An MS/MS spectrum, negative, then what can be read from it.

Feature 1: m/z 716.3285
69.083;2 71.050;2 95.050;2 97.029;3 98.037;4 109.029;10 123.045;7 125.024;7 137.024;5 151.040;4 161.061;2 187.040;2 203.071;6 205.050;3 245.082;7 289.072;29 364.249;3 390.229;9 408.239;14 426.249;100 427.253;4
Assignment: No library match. Tentative formulas, best first: C37H50NO13- (score 0.63, explains 100%). Under C37H50NO13-: fragment formulas: 426.249 C22H36NO7-, 408.239 C22H34NO6-, 390.229 C22H32NO5-, 289.072 C15H13O6-, 245.082 C14H13O4-, 203.071 C12H11O3-, 137.024 C7H5O3-, 125.024 C6H5O3-, 123.045 C7H7O2-, 109.029 C6H5O2-. Collision energy 27.5.

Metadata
Species named by the depositors: Stemona japonica
Mass spectrometer: Q Exactive
Project: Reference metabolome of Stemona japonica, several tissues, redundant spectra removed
